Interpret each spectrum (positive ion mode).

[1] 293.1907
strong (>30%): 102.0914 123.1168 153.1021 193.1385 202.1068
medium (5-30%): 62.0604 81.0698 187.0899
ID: By mass alone: 123.1168 C9H15+, 102.0914 C5H12NO+, 81.0698 C6H9+, 62.0604 C2H8NO+. Formula: undetermined. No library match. Observed at 2.4 min.

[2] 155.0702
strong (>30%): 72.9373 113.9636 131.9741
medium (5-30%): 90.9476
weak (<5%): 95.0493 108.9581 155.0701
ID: Ion formula C8H11O3+; adduct and structure open. Some main peaks are unassigned, so the spectrum may be mixed. Observed at 2.2 min.

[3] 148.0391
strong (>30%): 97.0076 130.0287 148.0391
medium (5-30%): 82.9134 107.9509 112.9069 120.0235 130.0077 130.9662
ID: Likely formula C8H5NO2 ([M+H]+, ion C8H6NO2+). Observed at 2.0 min.

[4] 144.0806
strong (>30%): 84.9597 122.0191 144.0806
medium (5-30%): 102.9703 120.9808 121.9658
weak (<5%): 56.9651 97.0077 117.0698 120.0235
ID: Ion formula C10H10N+; adduct and structure open. A better scan would help confirm this. Some main peaks are unassigned, so the spectrum may be mixed. Observed at 1.6 min.

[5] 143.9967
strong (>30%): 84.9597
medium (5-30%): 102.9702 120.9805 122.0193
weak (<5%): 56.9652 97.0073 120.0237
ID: Likely inorganic or metal-containing ion. Observed at 2.1 min.

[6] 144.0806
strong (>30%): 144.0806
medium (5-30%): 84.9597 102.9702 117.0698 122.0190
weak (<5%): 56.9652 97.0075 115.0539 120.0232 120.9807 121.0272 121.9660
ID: Ion formula C10H10N+; adduct and structure open. A better scan would help confirm this. Observed at 1.2 min.

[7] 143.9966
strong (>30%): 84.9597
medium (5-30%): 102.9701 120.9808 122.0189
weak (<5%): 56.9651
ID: Likely inorganic or metal-containing ion. Observed at 1.7 min.

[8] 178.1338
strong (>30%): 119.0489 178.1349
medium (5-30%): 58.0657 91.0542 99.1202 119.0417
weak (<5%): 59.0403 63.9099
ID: Ion formula C10H16N3+; adduct and structure open. A better scan would help confirm this. Observed at 1.3 min.

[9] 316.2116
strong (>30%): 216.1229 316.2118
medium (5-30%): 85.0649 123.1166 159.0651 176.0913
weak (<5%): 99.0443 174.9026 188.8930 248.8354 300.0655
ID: Tentatively COC(=O)CCC(=O)OCCN1C(C)(C)CC(O)CC1(C)C (C16H29NO5, [M+H]+). Observed at 1.4 min.
Structure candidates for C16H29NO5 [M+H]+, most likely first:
COC(=O)CCC(=O)OCCN1C(C)(C)CC(O)CC1(C)C: 0.64
C=C(CC(=O)OC)OOCCN1C(C)(C)CC(O)CC1(C)C: 0.06
COC(=O)CCC(=O)OCCN1C(C)(C)CCC(O)C1(C)C: 0.03
other: 0.27
Annotated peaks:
316.2118 C16H30NO5+ (precursor)
216.1229 C10H18NO4+
176.0913 C7H14NO4+
159.0651 C7H11O4+
123.1166 C9H15+
99.0443 C5H7O2+
85.0649 C5H9O+

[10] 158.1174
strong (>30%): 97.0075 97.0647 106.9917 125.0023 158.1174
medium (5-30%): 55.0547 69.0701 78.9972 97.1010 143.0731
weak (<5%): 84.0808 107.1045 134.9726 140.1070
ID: Ion formula C8H16NO2+; adduct and structure open. A better scan would help confirm this. Observed at 2.0 min.

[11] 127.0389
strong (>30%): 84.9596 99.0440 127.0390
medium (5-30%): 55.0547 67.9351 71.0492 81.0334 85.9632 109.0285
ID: Losses from the precursor: H2O to 109.0285, CO to 99.0440, CH2O2 to 81.0334. By mass alone: 109.0285 C6H5O2+, 99.0440 C5H7O2+, 81.0334 C5H5O+, 71.0492 C4H7O+, 55.0547 C4H7+. Formula: undetermined. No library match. Observed at 2.2 min.

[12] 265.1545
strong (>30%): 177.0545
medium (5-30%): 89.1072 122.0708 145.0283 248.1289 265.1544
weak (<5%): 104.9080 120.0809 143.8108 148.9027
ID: [M+H]+ of C14H20N2O3, probably Feruloylputrescine, COc1cc(C=CC(=O)NCCCCN)ccc1O. Likely class: Cinnamic acids and derivatives. Observed at 1.6 min.
Structure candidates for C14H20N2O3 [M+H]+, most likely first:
Feruloylputrescine, COc1cc(C=CC(=O)NCCCCN)ccc1O: 0.84
other: 0.16
Annotated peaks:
265.1544 C14H21N2O3+ (precursor)
248.1289 C14H18NO3+ (NH3 lost)
177.0545 C10H9O3+ feruloyl acylium
145.0283 C9H5O2+
120.0809 C8H10N+
89.1072 C4H13N2+ from *NCCCCN

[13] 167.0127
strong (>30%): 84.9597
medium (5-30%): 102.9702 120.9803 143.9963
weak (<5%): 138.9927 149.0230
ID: Likely inorganic or metal-containing ion. Observed at 1.6 min.

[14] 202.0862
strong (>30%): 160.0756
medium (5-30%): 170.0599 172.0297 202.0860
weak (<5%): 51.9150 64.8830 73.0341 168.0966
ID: Tentative composition C12H12NO2+. Observed at 2.5 min.
Structure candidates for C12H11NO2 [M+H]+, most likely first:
CC(=O)Nc1cccc2ccc(O)cc12: 0.16
N-(6-hydroxynaphthalen-1-yl)acetamide, CC(=O)Nc1cccc2cc(O)ccc12: 0.11
other: 0.73
Annotated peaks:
202.0860 C12H12NO2+ (precursor)
170.0599 C11H8NO+ (CH4O lost)
160.0756 C10H10NO+ (C2H2O lost)

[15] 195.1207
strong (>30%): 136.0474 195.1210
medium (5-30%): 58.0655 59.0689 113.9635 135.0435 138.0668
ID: Tentative composition C11H16NO2+. The selected precursor is its M+1 isotope peak. Observed at 1.9 min.

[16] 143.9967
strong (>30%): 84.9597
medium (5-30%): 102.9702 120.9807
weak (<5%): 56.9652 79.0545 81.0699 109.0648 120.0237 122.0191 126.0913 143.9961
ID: Likely inorganic or metal-containing ion. Observed at 0.9 min.

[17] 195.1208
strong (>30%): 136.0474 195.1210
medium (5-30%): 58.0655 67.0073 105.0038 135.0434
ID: Tentative composition C11H16NO2+. The selected precursor is its M+1 isotope peak. Observed at 1.1 min.

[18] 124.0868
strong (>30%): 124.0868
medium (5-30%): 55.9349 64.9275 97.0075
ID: Tentative composition C6H10N3+. A better scan would help confirm this. Observed at 2.3 min.

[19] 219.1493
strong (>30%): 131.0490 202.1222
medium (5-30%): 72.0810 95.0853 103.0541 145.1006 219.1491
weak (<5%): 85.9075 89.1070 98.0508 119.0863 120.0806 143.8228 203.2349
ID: Tentatively Cinnamoyl putrescin, NCCCCNC(=O)C=Cc1ccccc1 (C13H18N2O, [M+H]+). Likely class: Cinnamic acids and derivatives. Observed at 2.6 min.
Structure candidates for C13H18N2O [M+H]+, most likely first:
Cinnamoyl putrescin, NCCCCNC(=O)C=Cc1ccccc1: 0.67
other: 0.33
Annotated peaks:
219.1491 C13H19N2O+ (precursor)
202.1222 C13H16NO+ (NH3 lost)
145.1006 C11H13+ (C2H6N2O lost)
131.0490 C9H7O+ (C4H12N2 lost)
119.0863 C9H11+
103.0541 C8H7+
95.0853 C7H11+
72.0810 C4H10N+

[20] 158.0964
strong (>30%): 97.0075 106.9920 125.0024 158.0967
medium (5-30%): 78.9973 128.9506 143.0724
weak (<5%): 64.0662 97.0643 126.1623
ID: Ion formula C11H12N+; adduct and structure open. A better scan would help confirm this. Some main peaks are unassigned, so the spectrum may be mixed. Observed at 2.0 min.

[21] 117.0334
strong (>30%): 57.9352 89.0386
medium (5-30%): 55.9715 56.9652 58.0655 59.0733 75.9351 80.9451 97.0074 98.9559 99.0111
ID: Tentative composition C8H5O+. Observed at 1.9 min.

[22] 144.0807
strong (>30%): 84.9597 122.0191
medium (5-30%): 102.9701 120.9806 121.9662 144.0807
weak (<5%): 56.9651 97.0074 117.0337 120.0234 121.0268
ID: Tentative composition C10H10N+. Possibly formed in the source. Some main peaks are unassigned, so the spectrum may be mixed. Observed at 1.9 min.

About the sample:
Source given for the study: environmental samples
Mass spectrometer: Q Exactive
Run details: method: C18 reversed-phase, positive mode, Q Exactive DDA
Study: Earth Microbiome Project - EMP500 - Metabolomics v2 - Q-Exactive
